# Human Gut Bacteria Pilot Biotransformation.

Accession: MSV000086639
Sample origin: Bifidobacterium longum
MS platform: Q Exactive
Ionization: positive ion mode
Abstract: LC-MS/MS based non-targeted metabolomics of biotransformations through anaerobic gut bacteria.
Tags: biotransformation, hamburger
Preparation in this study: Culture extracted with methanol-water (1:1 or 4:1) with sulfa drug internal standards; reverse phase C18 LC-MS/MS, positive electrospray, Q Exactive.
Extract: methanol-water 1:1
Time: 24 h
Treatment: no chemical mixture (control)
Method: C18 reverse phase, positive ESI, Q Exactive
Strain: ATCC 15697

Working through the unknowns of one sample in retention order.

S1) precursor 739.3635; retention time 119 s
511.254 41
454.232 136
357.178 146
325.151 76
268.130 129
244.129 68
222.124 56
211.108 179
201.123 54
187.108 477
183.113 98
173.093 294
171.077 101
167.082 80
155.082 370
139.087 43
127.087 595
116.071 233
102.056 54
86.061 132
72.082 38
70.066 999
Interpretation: By mass alone: 173.093 C7H13N2O3+, 171.077 C7H11N2O3+, 167.082 C8H11N2O2+, 155.082 C7H11N2O2+, 127.087 C6H11N2O+, 116.071 C5H10NO2+, 102.056 C4H8NO2+, 86.061 C4H8NO+.

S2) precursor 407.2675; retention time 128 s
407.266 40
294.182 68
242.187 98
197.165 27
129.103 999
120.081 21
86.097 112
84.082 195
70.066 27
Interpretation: Tentatively Ile-Lys-Phe, CCC(C)C(N)C(=O)NC(CCCCN)C(=O)NC(Cc1ccccc1)C(=O)O or a related isomer (C21H34N4O4, [M+H]+). Class: Polypeptides. Confidence 0.61.
Peaks: m/z 84.082 C5H10N+; m/z 86.097 C5H12N+; m/z 129.103 C6H13N2O+; m/z 242.187 C12H24N3O2+; m/z 294.182 C15H24N3O3+; m/z 407.266 C21H35N4O4+ precursor
Chance of each structure for C21H34N4O4 [M+H]+: Ile-Lys-Phe, CCC(C)C(N)C(=O)NC(CCCCN)C(=O)NC(Cc1ccccc1)C(=O)O 0.61; none of these 0.39

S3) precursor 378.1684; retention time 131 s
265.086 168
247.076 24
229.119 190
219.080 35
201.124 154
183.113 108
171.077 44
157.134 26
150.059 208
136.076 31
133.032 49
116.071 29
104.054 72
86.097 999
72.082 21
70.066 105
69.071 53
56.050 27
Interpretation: Tentatively Ile-Asp-Met, CCC(C)C(N)C(=O)NC(CC(=O)O)C(=O)NC(CCSC)C(=O)O or a related isomer (C15H27N3O6S, [M+H]+). Confidence 0.50.
Peaks: m/z 69.071 C5H9+; m/z 70.066 C4H8N+; m/z 86.097 C5H12N+; m/z 104.054 C4H10NS+; m/z 133.032 C5H9O2S+; m/z 150.059 C5H12NO2S+; m/z 171.077 C7H11N2O3+; m/z 183.113 C9H15N2O2+; m/z 201.124 C9H17N2O3+; m/z 229.119 C10H17N2O4+; m/z 265.086 C9H17N2O5S+
Chance of each structure for C15H27N3O6S [M+H]+: Ile-Asp-Met, CCC(C)C(N)C(=O)NC(CC(=O)O)C(=O)NC(CCSC)C(=O)O 0.50; none of these 0.50

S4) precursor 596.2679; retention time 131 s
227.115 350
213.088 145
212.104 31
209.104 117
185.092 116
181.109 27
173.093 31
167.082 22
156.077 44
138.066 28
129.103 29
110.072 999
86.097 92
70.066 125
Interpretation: Ion formula probably C25H38N7O10+. Another ion of the same compound would help confirm this. Confidence 0.53.
Peaks: m/z 70.066 C4H8N+; m/z 86.097 C5H12N+; m/z 110.072 C5H8N3+; m/z 156.077 C6H10N3O2+; m/z 185.092 C8H13N2O3+; m/z 209.104 C9H13N4O2+; m/z 213.088 C9H13N2O4+; m/z 227.115 C9H15N4O3+

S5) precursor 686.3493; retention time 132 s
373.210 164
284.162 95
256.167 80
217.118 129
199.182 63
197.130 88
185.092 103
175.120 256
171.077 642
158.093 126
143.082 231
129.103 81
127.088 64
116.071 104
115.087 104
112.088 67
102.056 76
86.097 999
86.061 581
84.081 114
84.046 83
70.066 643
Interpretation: By mass alone: 171.077 C7H11N2O3+, 158.093 C6H12N3O2+, 143.082 C6H11N2O2+, 129.103 C6H13N2O+, 116.071 C5H10NO2+, 115.087 C5H11N2O+, 86.097 C5H12N+, 86.061 C4H8NO+, 84.081 C5H10N+.

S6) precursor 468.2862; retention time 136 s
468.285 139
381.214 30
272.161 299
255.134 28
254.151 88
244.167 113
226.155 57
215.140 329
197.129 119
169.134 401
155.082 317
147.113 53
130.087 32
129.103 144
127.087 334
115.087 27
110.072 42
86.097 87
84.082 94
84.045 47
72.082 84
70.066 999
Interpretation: By mass alone: 169.134 C9H17N2O+, 155.082 C7H11N2O2+, 147.113 C6H15N2O2+, 129.103 C6H13N2O+, 127.087 C6H11N2O+, 84.082 C5H10N+.

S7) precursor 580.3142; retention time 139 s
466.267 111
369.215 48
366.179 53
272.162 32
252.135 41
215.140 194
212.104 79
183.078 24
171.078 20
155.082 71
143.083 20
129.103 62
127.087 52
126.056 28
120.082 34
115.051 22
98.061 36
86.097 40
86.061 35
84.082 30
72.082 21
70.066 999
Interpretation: By mass alone: 155.082 C7H11N2O2+, 129.103 C6H13N2O+, 127.087 C6H11N2O+.

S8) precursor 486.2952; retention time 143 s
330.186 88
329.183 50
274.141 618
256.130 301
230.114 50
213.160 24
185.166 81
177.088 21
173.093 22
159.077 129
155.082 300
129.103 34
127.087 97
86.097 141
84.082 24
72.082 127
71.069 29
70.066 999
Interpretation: By mass alone: 159.077 C6H11N2O3+, 155.082 C7H11N2O2+, 127.087 C6H11N2O+, 86.097 C5H12N+.

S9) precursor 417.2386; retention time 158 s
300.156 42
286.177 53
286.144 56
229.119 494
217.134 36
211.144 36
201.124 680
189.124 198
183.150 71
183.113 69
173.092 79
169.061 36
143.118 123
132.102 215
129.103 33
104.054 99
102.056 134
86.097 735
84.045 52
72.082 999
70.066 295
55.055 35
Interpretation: By mass alone: 173.092 C7H13N2O3+, 143.118 C7H15N2O+, 132.102 C6H14NO2+, 102.056 C4H8NO2+, 86.097 C5H12N+, 84.045 C4H6NO+.

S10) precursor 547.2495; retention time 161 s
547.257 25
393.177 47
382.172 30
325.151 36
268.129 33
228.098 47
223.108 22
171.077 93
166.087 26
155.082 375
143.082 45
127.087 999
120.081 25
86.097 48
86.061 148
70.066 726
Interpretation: By mass alone: 171.077 C7H11N2O3+, 155.082 C7H11N2O2+, 127.087 C6H11N2O+, 86.061 C4H8NO+.

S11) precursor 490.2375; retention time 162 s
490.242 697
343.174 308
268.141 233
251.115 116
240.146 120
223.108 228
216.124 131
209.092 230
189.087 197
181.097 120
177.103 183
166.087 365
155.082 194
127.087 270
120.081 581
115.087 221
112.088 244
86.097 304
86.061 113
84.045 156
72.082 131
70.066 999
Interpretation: By mass alone: 155.082 C7H11N2O2+, 127.087 C6H11N2O+, 120.081 C8H10N+, 115.087 C5H11N2O+, 112.088 C5H10N3+, 86.097 C5H12N+, 86.061 C4H8NO+.

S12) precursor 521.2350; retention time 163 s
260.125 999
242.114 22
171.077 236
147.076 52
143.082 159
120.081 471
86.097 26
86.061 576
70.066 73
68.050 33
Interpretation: By mass alone: 171.077 C7H11N2O3+, 147.076 C5H11N2O3+, 143.082 C6H11N2O2+, 120.081 C8H10N+, 86.061 C4H8NO+.

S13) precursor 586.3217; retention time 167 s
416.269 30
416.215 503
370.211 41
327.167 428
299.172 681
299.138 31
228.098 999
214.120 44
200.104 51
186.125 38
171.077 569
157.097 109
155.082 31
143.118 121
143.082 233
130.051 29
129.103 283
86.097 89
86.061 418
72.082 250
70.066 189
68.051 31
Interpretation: By mass alone: 171.077 C7H11N2O3+, 157.097 C7H13N2O2+, 143.118 C7H15N2O+, 143.082 C6H11N2O2+, 129.103 C6H13N2O+, 86.097 C5H12N+, 86.061 C4H8NO+, 72.082 C4H10N+.

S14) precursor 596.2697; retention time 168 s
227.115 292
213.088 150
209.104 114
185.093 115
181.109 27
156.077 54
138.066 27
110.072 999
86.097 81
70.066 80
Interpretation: By mass alone: 156.077 C6H10N3O2+, 110.072 C5H8N3+, 86.097 C5H12N+.

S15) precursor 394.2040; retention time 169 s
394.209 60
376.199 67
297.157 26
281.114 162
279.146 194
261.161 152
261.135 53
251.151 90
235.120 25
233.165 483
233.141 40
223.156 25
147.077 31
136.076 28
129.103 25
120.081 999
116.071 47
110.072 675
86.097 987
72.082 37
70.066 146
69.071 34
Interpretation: By mass alone: 120.081 C8H10N+, 110.072 C5H8N3+, 86.097 C5H12N+.
